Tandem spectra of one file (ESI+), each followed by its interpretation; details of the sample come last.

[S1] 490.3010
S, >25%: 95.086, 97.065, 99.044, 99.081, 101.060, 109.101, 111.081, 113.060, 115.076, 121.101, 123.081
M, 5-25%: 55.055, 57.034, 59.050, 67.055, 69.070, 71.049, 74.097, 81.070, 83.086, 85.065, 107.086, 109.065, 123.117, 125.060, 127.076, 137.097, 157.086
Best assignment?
Tentative composition C24H44NO9+. (p = 0.87). RT 4.7 min.
Fragment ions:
- 55.055 = C4H7+
- 57.034 = C3H5O+
- 59.050 = C3H7O+
- 67.055 = C5H7+
- 69.070 = C5H9+
- 71.049 = C4H7O+
- 81.070 = C6H9+
- 83.086 = C6H11+
- 85.065 = C5H9O+
- 95.086 = C7H11+
- 97.065 = C6H9O+
- 99.044 = C5H7O2+
- 99.081 = C6H11O+
- 101.060 = C5H9O2+
- 107.086 = C8H11+
- 109.065 = C7H9O+
- 109.101 = C8H13+
- 111.081 = C7H11O+
- 113.060 = C6H9O2+
- 115.076 = C6H11O2+
- 123.117 = C9H15+
- 125.060 = C7H9O2+
- 127.076 = C7H11O2+
- 157.086 = C8H13O3+

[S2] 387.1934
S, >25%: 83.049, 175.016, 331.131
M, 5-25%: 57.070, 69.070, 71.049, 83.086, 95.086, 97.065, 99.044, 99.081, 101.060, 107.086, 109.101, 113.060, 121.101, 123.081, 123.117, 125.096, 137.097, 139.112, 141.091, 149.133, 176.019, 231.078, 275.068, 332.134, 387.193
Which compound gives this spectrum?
Tentative composition C21H27N2O5+. This scan alone may not settle the call. (p = 0.76). RT 4.7 min.
Fragment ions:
- 57.070 = C4H9+
- 69.070 = C5H9+
- 71.049 = C4H7O+
- 83.049 = C5H7O+
- 83.086 = C6H11+
- 95.086 = C7H11+
- 97.065 = C6H9O+
- 99.044 = C5H7O2+
- 99.081 = C6H11O+
- 101.060 = C5H9O2+
- 107.086 = C8H11+
- 109.101 = C8H13+
- 113.060 = C6H9O2+
- 123.117 = C9H15+
- 125.096 = C8H13O+
- 139.112 = C9H15O+
- 141.091 = C8H13O2+
- 149.133 = C11H17+
- 331.131 = C17H19N2O5+ loss of C4H8
- 387.193 = C21H27N2O5+ (precursor)

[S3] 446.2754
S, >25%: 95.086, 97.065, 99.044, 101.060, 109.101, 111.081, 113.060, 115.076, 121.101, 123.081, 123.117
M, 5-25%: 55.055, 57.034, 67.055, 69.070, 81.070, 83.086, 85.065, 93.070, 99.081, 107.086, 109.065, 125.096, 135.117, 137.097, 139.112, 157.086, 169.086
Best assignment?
Ion C22H40NO8+, likely [M+NH4]+ of C22H36O8; structure open. (p = 0.76). RT 4.7 min.
Fragment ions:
- 55.055 = C4H7+
- 57.034 = C3H5O+
- 67.055 = C5H7+
- 69.070 = C5H9+
- 81.070 = C6H9+
- 83.086 = C6H11+
- 85.065 = C5H9O+
- 93.070 = C7H9+
- 95.086 = C7H11+
- 97.065 = C6H9O+
- 99.044 = C5H7O2+
- 99.081 = C6H11O+
- 101.060 = C5H9O2+
- 107.086 = C8H11+
- 109.065 = C7H9O+
- 109.101 = C8H13+
- 111.081 = C7H11O+
- 113.060 = C6H9O2+
- 115.076 = C6H11O2+
- 123.117 = C9H15+
- 125.096 = C8H13O+
- 135.117 = C10H15+
- 139.112 = C9H15O+
- 157.086 = C8H13O3+
- 169.086 = C9H13O3+

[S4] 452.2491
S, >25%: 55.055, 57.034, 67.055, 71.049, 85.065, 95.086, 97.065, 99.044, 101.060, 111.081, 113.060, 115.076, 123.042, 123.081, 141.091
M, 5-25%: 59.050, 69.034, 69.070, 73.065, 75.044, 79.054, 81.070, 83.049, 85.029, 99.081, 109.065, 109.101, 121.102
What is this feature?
Candidate ion formulas, none certain: C20H38NO10+ (score 0.88, explains 96%). Under C20H38NO10+: fragments: 141.091 C8H13O2+, 115.076 C6H11O2+, 113.060 C6H9O2+, 111.081 C7H11O+, 109.101 C8H13+, 109.065 C7H9O+, 101.060 C5H9O2+, 99.081 C6H11O+, 99.044 C5H7O2+, 97.065 C6H9O+, 95.086 C7H11+, 85.065 C5H9O+, 85.029 C4H5O2+, 83.049 C5H7O+, 81.070 C6H9+, 79.054 C6H7+, 75.044 C3H7O2+, 73.065 C4H9O+, 71.049 C4H7O+, 69.070 C5H9+, 69.034 C4H5O+, 67.055 C5H7+, 59.050 C3H7O+, 57.034 C3H5O+, 55.055 C4H7+. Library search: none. RT 4.7 min.

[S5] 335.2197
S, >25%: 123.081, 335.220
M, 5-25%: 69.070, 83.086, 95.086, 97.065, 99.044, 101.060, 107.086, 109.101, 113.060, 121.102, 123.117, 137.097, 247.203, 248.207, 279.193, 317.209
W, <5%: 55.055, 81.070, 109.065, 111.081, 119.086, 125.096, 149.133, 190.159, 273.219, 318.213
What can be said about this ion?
Ion C18H32NaO4+, likely [M+Na]+ of C18H32O4; structure open. (p = 0.81). RT 4.7 min.
Fragment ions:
- 55.055 = C4H7+
- 69.070 = C5H9+
- 81.070 = C6H9+
- 83.086 = C6H11+
- 95.086 = C7H11+
- 97.065 = C6H9O+
- 99.044 = C5H7O2+
- 101.060 = C5H9O2+
- 107.086 = C8H11+
- 109.065 = C7H9O+
- 109.101 = C8H13+
- 111.081 = C7H11O+
- 113.060 = C6H9O2+
- 119.086 = C9H11+
- 123.117 = C9H15+
- 125.096 = C8H13O+
- 149.133 = C11H17+
- 247.203 = C15H28NaO+ loss of C3H4O3
- 273.219 = C17H30NaO+ loss of CH2O3
- 279.193 = C15H28NaO3+ loss of C3H4O
- 317.209 = C18H30NaO3+ loss of H2O
- 335.220 = C18H32NaO4+ (precursor)

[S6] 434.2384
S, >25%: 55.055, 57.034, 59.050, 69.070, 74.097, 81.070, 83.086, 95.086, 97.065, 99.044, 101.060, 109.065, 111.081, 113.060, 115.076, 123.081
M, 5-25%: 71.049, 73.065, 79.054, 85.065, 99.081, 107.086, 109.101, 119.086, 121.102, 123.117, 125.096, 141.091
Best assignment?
Tentative composition C20H36NO9+. (p = 0.62). RT 4.7 min.
Fragment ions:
- 55.055 = C4H7+
- 57.034 = C3H5O+
- 59.050 = C3H7O+
- 69.070 = C5H9+
- 71.049 = C4H7O+
- 73.065 = C4H9O+
- 79.054 = C6H7+
- 81.070 = C6H9+
- 83.086 = C6H11+
- 85.065 = C5H9O+
- 95.086 = C7H11+
- 97.065 = C6H9O+
- 99.044 = C5H7O2+
- 99.081 = C6H11O+
- 101.060 = C5H9O2+
- 107.086 = C8H11+
- 109.065 = C7H9O+
- 109.101 = C8H13+
- 111.081 = C7H11O+
- 113.060 = C6H9O2+
- 115.076 = C6H11O2+
- 119.086 = C9H11+
- 123.117 = C9H15+
- 125.096 = C8H13O+
- 141.091 = C8H13O2+

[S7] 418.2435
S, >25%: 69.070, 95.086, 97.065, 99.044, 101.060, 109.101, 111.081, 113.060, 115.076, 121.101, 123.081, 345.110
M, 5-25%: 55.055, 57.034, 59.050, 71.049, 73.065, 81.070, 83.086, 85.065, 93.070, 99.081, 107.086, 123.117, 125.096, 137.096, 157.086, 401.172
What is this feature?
Tentative composition C20H36NO8+. (p = 0.77). RT 4.8 min.
Fragment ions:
- 55.055 = C4H7+
- 57.034 = C3H5O+
- 59.050 = C3H7O+
- 69.070 = C5H9+
- 71.049 = C4H7O+
- 73.065 = C4H9O+
- 81.070 = C6H9+
- 83.086 = C6H11+
- 85.065 = C5H9O+
- 93.070 = C7H9+
- 95.086 = C7H11+
- 97.065 = C6H9O+
- 99.044 = C5H7O2+
- 99.081 = C6H11O+
- 101.060 = C5H9O2+
- 107.086 = C8H11+
- 109.101 = C8H13+
- 111.081 = C7H11O+
- 113.060 = C6H9O2+
- 115.076 = C6H11O2+
- 123.117 = C9H15+
- 125.096 = C8H13O+
- 157.086 = C8H13O3+

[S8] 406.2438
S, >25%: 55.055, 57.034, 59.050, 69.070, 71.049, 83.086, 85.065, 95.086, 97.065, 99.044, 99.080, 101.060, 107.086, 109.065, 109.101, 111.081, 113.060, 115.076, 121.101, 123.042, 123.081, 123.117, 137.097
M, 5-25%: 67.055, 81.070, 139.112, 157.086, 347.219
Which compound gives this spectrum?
Ion C19H36NO8+, likely [M+NH4]+ of C19H32O8; structure open. (p = 0.86). RT 4.8 min.
Fragment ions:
- 55.055 = C4H7+
- 57.034 = C3H5O+
- 59.050 = C3H7O+
- 67.055 = C5H7+
- 69.070 = C5H9+
- 71.049 = C4H7O+
- 81.070 = C6H9+
- 83.086 = C6H11+
- 85.065 = C5H9O+
- 95.086 = C7H11+
- 97.065 = C6H9O+
- 99.044 = C5H7O2+
- 99.080 = C6H11O+
- 101.060 = C5H9O2+
- 107.086 = C8H11+
- 109.065 = C7H9O+
- 109.101 = C8H13+
- 111.081 = C7H11O+
- 113.060 = C6H9O2+
- 115.076 = C6H11O2+
- 123.117 = C9H15+
- 139.112 = C9H15O+
- 157.086 = C8H13O3+

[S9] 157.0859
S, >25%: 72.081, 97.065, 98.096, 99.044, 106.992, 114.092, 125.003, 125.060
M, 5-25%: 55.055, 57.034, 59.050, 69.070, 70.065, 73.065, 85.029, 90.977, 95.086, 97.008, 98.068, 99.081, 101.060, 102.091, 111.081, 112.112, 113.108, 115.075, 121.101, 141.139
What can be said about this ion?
Losses from the precursor: CH4O to 125.060, C2H2O to 115.075, CH2O2 to 111.081, C2H4O2 to 97.065. By mass alone: 125.060 C7H9O2+, 115.075 C6H11O2+, 111.081 C7H11O+, 101.060 C5H9O2+, 99.081 C6H11O+, 99.044 C5H7O2+, 97.065 C6H9O+, 95.086 C7H11+, 85.029 C4H5O2+, 73.065 C4H9O+, 69.070 C5H9+, 59.050 C3H7O+, 57.034 C3H5O+, 55.055 C4H7+. No confident formula. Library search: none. RT 4.8 min.

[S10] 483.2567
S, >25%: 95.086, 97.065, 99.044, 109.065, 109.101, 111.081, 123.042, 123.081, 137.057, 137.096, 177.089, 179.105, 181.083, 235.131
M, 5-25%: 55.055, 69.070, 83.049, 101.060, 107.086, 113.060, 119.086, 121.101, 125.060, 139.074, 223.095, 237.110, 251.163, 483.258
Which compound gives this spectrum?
Tentative composition C23H40NaO9+. (p = 0.61). RT 4.8 min.
Fragment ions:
- 55.055 = C4H7+
- 69.070 = C5H9+
- 83.049 = C5H7O+
- 95.086 = C7H11+
- 97.065 = C6H9O+
- 99.044 = C5H7O2+
- 101.060 = C5H9O2+
- 107.086 = C8H11+
- 109.065 = C7H9O+
- 109.101 = C8H13+
- 111.081 = C7H11O+
- 113.060 = C6H9O2+
- 119.086 = C9H11+
- 123.042 = C5H8NaO2+
- 125.060 = C7H9O2+
- 137.057 = C6H10NaO2+
- 139.074 = C6H12NaO2+
- 177.089 = C9H14NaO2+
- 179.105 = C9H16NaO2+
- 181.083 = C8H14NaO3+
- 223.095 = C10H16NaO4+
- 235.131 = C12H20NaO3+
- 237.110 = C11H18NaO4+
- 251.163 = C13H24NaO3+
- 483.258 = C23H40NaO9+ (precursor)

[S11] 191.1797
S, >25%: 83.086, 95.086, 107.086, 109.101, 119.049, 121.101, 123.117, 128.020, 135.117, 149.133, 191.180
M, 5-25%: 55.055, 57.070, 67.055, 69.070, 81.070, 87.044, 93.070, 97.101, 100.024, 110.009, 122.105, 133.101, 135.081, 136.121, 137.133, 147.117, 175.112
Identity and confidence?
Tentative composition C14H23+. (p = 0.80). RT 4.8 min.
Fragment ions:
- 55.055 = C4H7+
- 57.070 = C4H9+
- 67.055 = C5H7+
- 69.070 = C5H9+
- 81.070 = C6H9+
- 83.086 = C6H11+
- 93.070 = C7H9+ loss of C7H14
- 95.086 = C7H11+ loss of C7H12
- 97.101 = C7H13+ loss of C7H10
- 107.086 = C8H11+ loss of C6H12
- 109.101 = C8H13+ loss of C6H10
- 123.117 = C9H15+ loss of C5H8
- 133.101 = C10H13+ loss of C4H10
- 135.117 = C10H15+ loss of C4H8
- 137.133 = C10H17+ loss of C4H6
- 147.117 = C11H15+ loss of C3H8
- 149.133 = C11H17+ loss of C3H6
- 191.180 = C14H23+ (precursor)

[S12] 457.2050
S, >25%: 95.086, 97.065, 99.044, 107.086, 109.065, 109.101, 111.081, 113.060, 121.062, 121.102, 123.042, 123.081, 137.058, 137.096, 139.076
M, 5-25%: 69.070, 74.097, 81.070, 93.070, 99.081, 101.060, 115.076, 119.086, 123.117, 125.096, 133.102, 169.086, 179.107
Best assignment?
By mass alone: 139.076 C8H11O2+, 133.102 C10H13+, 125.096 C8H13O+, 123.117 C9H15+, 119.086 C9H11+, 115.076 C6H11O2+, 113.060 C6H9O2+, 111.081 C7H11O+, 109.101 C8H13+, 109.065 C7H9O+, 107.086 C8H11+, 101.060 C5H9O2+, 99.081 C6H11O+, 99.044 C5H7O2+, 97.065 C6H9O+, 95.086 C7H11+, 93.070 C7H9+, 81.070 C6H9+, 74.097 C4H12N+, 69.070 C5H9+. No confident formula. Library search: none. RT 4.8 min.

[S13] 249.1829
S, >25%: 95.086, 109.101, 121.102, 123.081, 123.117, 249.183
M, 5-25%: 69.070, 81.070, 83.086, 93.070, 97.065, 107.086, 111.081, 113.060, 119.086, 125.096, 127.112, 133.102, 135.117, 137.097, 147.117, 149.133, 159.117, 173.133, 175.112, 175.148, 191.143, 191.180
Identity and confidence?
Ion C14H26NaO2+, likely [M+Na]+ of C14H26O2; structure open. Another ion of the same compound would help confirm this. (p = 0.88). RT 4.8 min.
Fragment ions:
- 69.070 = C5H9+
- 81.070 = C6H9+
- 83.086 = C6H11+
- 93.070 = C7H9+
- 95.086 = C7H11+
- 97.065 = C6H9O+
- 107.086 = C8H11+
- 109.101 = C8H13+
- 111.081 = C7H11O+
- 113.060 = C6H9O2+
- 119.086 = C9H11+
- 123.117 = C9H15+
- 125.096 = C8H13O+
- 127.112 = C8H15O+
- 133.102 = C10H13+
- 135.117 = C10H15+
- 147.117 = C11H15+
- 149.133 = C11H17+
- 175.148 = C13H19+ loss of CH7NaO2
- 191.180 = C14H23+ loss of H3NaO2
- 249.183 = C14H26NaO2+ (precursor)

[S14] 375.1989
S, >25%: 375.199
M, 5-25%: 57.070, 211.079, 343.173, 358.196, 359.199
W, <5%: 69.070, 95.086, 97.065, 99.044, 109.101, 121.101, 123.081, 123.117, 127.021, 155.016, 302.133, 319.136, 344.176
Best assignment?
Ion C22H31O3S+, likely [M+H]+ of C22H30O3S; structure open. This scan alone may not settle the call. (p = 0.71). RT 4.8 min.
Fragment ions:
- 57.070 = C4H9+
- 69.070 = C5H9+
- 95.086 = C7H11+
- 97.065 = C6H9O+
- 99.044 = C5H7O2+
- 109.101 = C8H13+
- 123.117 = C9H15+
- 127.021 = C6H7OS+
- 155.016 = C7H7O2S+
- 211.079 = C11H15O2S+
- 319.136 = C18H23O3S+ loss of C4H8
- 343.173 = C21H27O2S+ loss of CH4O
- 358.196 = C22H30O2S+•
- 375.199 = C22H31O3S+ (precursor)
Chance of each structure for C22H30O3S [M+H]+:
- 0.22 Cc1cc(O)c(C(C)(C)C)cc1S(=O)c1cc(C(C)(C)C)c(O)cc1C
- 0.11 Cc1cc(S(=O)c2cc(C)c(O)c(C(C)(C)C)c2)cc(C(C)(C)C)c1O
- 0.67 other

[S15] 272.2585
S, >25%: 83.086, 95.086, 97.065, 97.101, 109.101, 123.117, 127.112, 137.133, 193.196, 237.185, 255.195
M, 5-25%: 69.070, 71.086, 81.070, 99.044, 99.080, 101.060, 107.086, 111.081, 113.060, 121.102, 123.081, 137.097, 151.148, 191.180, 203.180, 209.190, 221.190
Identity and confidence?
Ion C16H34NO2+, likely [M+NH4]+ of C16H30O2; structure open. (p = 0.83). RT 4.8 min.
Fragment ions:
- 69.070 = C5H9+
- 71.086 = C5H11+
- 81.070 = C6H9+
- 83.086 = C6H11+
- 95.086 = C7H11+
- 97.065 = C6H9O+
- 97.101 = C7H13+
- 99.044 = C5H7O2+
- 99.080 = C6H11O+
- 101.060 = C5H9O2+
- 107.086 = C8H11+
- 109.101 = C8H13+
- 111.081 = C7H11O+
- 113.060 = C6H9O2+
- 123.117 = C9H15+
- 127.112 = C8H15O+
- 137.133 = C10H17+
- 191.180 = C14H23+ loss of C2H11NO2
- 193.196 = C14H25+ loss of C2H9NO2
- 209.190 = C14H25O+ loss of C2H9NO

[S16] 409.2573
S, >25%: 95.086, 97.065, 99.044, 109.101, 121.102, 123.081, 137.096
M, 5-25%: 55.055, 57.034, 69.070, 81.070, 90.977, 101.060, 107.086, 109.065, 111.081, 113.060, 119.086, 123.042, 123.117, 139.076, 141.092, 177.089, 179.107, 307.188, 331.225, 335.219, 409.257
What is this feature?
By mass alone: 141.092 C8H13O2+, 139.076 C8H11O2+, 123.117 C9H15+, 119.086 C9H11+, 113.060 C6H9O2+, 111.081 C7H11O+, 109.101 C8H13+, 109.065 C7H9O+, 107.086 C8H11+, 101.060 C5H9O2+, 99.044 C5H7O2+, 97.065 C6H9O+, 95.086 C7H11+, 81.070 C6H9+, 69.070 C5H9+, 57.034 C3H5O+, 55.055 C4H7+. Candidate ion formulas, none certain: C23H37O6+ (score 0.12, explains 82%). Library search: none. RT 4.9 min.

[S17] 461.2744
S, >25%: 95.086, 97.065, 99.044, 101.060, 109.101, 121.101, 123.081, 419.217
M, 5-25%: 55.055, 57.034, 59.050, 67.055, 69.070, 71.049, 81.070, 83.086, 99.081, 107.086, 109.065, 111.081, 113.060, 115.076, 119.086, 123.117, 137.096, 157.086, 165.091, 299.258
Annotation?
Tentative composition C23H41O9+. The call may need more than this one scan. (p = 0.72). RT 4.9 min.
Fragment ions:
- 55.055 = C4H7+
- 57.034 = C3H5O+
- 59.050 = C3H7O+
- 67.055 = C5H7+
- 69.070 = C5H9+
- 71.049 = C4H7O+
- 81.070 = C6H9+
- 83.086 = C6H11+
- 95.086 = C7H11+
- 97.065 = C6H9O+
- 99.044 = C5H7O2+
- 99.081 = C6H11O+
- 101.060 = C5H9O2+
- 107.086 = C8H11+
- 109.065 = C7H9O+
- 109.101 = C8H13+
- 111.081 = C7H11O+
- 113.060 = C6H9O2+
- 115.076 = C6H11O2+
- 119.086 = C9H11+
- 123.117 = C9H15+
- 157.086 = C8H13O3+
- 165.091 = C10H13O2+
- 299.258 = C18H35O3+

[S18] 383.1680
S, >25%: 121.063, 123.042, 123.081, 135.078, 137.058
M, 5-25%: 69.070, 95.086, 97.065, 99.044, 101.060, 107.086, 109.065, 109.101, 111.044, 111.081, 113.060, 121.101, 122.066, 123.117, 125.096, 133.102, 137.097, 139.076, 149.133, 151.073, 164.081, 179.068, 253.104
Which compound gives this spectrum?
Ion C17H28NaO8+, likely [M+Na]+ of C17H28O8; structure open. (p = 0.87). RT 4.9 min.
Fragment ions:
- 69.070 = C5H9+
- 95.086 = C7H11+
- 97.065 = C6H9O+
- 99.044 = C5H7O2+
- 101.060 = C5H9O2+
- 107.086 = C8H11+
- 109.065 = C7H9O+
- 109.101 = C8H13+
- 111.044 = C6H7O2+
- 111.081 = C7H11O+
- 113.060 = C6H9O2+
- 121.063 = C6H10NaO+
- 123.042 = C5H8NaO2+
- 123.117 = C9H15+
- 125.096 = C8H13O+
- 133.102 = C10H13+
- 135.078 = C7H12NaO+
- 137.058 = C6H10NaO2+
- 139.076 = C8H11O2+
- 149.133 = C11H17+
- 151.073 = C7H12NaO2+
- 179.068 = C8H12NaO3+
- 253.104 = C11H18NaO5+

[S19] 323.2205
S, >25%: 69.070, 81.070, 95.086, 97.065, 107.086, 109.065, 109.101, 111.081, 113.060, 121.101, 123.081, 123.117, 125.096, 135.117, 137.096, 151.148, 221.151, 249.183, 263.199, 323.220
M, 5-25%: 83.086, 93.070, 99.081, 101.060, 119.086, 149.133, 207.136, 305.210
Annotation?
Tentative composition C17H32NaO4+. The call may need more than this one scan. (p = 0.54). RT 4.9 min.
Fragment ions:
- 69.070 = C5H9+
- 81.070 = C6H9+
- 83.086 = C6H11+
- 93.070 = C7H9+
- 95.086 = C7H11+
- 97.065 = C6H9O+
- 99.081 = C6H11O+
- 101.060 = C5H9O2+
- 107.086 = C8H11+
- 109.065 = C7H9O+
- 109.101 = C8H13+
- 111.081 = C7H11O+
- 113.060 = C6H9O2+
- 119.086 = C9H11+
- 123.117 = C9H15+
- 125.096 = C8H13O+
- 135.117 = C10H15+
- 149.133 = C11H17+
- 151.148 = C11H19+
- 207.136 = C11H20NaO2+
- 221.151 = C12H22NaO2+
- 249.183 = C14H26NaO2+ loss of C3H6O2
- 263.199 = C15H28NaO2+ loss of C2H4O2
- 305.210 = C17H30NaO3+ loss of H2O
- 323.220 = C17H32NaO4+ (precursor)

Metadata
Organism or sample type: Mus musculus
MS platform: Q Exactive
Material: feces
Treatment: mono-colonized with Bacteroides uniformis
Data set: Mono-Colonized GF Reporter Mice
Keywords: Germ-free, Mouse
Repository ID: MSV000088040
